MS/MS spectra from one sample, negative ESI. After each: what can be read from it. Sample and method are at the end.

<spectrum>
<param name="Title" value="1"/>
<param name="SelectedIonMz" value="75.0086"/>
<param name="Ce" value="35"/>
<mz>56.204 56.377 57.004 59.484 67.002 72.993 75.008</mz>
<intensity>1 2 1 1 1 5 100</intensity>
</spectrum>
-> Tentative composition C2H3O3-. It comes off at 3.0 min.

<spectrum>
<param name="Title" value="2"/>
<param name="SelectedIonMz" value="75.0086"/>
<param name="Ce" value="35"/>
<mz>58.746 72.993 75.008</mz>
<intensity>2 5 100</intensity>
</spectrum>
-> Composition C2H3O3-; not identified further. A better scan would help confirm this. It comes off at 3.2 min.

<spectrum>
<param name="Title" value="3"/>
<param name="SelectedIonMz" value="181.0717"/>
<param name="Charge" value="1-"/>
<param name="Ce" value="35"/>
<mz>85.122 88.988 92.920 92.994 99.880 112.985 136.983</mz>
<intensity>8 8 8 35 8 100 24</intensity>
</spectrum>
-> Tentative composition C6H13O6-. Some main peaks are unassigned, so the spectrum may be mixed. It comes off at 2.9 min.

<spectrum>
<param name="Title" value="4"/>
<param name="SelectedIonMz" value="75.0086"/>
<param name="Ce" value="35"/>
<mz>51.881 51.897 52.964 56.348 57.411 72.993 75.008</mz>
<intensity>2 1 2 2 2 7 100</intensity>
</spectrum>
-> Tentative composition C2H3O3-. Possibly formed in the source. It comes off at 2.9 min.

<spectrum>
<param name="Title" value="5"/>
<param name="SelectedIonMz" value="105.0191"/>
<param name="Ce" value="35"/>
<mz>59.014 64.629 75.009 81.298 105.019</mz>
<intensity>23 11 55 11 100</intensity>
<label>"C2H3O2-" "" "C2H3O3-" "" "precursor"</label>
</spectrum>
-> Composition C3H5O4-; not identified further. Class: Organooxygen compounds. It comes off at 2.9 min.

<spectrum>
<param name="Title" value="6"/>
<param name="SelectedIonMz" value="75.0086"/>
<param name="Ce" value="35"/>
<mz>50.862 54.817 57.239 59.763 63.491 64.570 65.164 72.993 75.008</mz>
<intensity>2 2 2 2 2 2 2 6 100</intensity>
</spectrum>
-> Composition C2H3O3-; not identified further. A better scan would help confirm this. It comes off at 3.2 min.

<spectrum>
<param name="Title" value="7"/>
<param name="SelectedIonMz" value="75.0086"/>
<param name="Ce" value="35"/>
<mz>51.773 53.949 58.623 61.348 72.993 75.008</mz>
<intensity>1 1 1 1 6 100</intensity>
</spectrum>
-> Composition C2H3O3-; not identified further. A better scan would help confirm this. It comes off at 2.8 min.

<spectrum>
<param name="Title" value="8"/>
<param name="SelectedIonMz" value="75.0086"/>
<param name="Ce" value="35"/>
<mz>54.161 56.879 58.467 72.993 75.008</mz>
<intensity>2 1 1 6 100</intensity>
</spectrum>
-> Composition C2H3O3-; not identified further. A better scan would help confirm this. It comes off at 3.3 min.

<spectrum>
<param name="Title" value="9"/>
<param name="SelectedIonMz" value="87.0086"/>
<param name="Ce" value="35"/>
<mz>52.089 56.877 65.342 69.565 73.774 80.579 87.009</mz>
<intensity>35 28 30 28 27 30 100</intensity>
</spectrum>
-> Tentative composition C3H3O3-. Another ion of the same compound would help confirm this. Some main peaks are unassigned, so the spectrum may be mixed. It comes off at 3.3 min.

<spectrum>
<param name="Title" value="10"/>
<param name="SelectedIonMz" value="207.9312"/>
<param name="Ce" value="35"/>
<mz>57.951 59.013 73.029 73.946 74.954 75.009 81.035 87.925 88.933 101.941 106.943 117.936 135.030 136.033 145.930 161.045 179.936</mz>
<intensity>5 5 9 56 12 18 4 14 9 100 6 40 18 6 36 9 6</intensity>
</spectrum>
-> Likely inorganic or metal-containing ion. It comes off at 3.4 min.

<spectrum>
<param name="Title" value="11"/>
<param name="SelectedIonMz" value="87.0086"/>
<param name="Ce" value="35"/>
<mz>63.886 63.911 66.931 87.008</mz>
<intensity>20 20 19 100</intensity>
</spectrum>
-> Tentative composition C3H3O3-. Another ion of the same compound would help confirm this. It comes off at 2.9 min.

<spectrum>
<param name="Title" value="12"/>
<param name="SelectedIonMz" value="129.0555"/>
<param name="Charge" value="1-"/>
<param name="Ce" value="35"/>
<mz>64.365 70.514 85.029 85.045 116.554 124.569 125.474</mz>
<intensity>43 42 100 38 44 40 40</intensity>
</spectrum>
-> Tentative composition C6H9O3-. A better scan would help confirm this. Some main peaks are unassigned, so the spectrum may be mixed. It comes off at 3.4 min.

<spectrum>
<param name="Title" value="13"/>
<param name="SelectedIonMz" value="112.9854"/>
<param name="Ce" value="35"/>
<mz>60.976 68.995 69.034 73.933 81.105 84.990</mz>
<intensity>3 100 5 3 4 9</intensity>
<label>"" "CF3-" "" "" "" "CF3O-"</label>
</spectrum>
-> Likely Trifluoroacetic acid, O=C(O)C(F)(F)F (C2HF3O2, [M-H]-). Class: Carboxylic acids and derivatives. It comes off at 2.8 min.
Possible structures for C2HF3O2 [M-H]- (probability): Trifluoroacetic acid, O=C(O)C(F)(F)F, p=81%; something else, p=19%

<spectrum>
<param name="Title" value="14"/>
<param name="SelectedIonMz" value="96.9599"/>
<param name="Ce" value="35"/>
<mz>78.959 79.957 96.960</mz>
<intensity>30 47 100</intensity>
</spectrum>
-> Composition HO4S-; not identified further. Possibly formed in the source. It comes off at 2.9 min.

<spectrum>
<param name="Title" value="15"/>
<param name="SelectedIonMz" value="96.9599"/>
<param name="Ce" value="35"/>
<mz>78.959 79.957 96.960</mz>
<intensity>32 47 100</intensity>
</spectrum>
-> Tentative composition HO4S-. Possibly formed in the source. It comes off at 2.8 min.

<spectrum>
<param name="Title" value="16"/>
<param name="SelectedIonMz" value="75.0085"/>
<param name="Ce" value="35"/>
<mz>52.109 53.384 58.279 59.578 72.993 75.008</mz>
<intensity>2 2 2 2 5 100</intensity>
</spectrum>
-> Composition C2H3O3-; not identified further. A better scan would help confirm this. It comes off at 3.4 min.

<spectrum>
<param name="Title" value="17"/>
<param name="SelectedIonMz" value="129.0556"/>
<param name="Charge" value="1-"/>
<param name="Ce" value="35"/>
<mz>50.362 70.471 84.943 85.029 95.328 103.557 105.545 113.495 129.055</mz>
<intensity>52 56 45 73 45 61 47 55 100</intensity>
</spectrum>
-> Tentative composition C6H9O3-. A better scan would help confirm this. Some main peaks are unassigned, so the spectrum may be mixed. It comes off at 3.1 min.

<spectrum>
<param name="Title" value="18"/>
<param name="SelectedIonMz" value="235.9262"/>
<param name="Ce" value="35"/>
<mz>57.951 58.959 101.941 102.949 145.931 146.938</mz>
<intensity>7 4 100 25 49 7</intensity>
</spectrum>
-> Likely inorganic or metal-containing ion. It comes off at 2.9 min.

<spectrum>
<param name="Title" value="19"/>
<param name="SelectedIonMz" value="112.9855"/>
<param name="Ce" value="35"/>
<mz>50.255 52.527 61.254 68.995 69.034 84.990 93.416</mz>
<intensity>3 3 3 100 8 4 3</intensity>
<label>"" "" "" "CF3-" "" "CF3O-" ""</label>
</spectrum>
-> Likely Trifluoroacetic acid, O=C(O)C(F)(F)F (C2HF3O2, [M-H]-). Class: Carboxylic acids and derivatives. It comes off at 3.3 min.
Possible structures for C2HF3O2 [M-H]- (probability): Trifluoroacetic acid, O=C(O)C(F)(F)F, p=81%; something else, p=19%

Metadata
Species: Homo sapiens
Mass spectrometer: Thermo Fusion Tribrid Orbitrap
Treatment: before FMT-AID
Material: colon biopsy
Clinical group: ulcerative colitis
Sample: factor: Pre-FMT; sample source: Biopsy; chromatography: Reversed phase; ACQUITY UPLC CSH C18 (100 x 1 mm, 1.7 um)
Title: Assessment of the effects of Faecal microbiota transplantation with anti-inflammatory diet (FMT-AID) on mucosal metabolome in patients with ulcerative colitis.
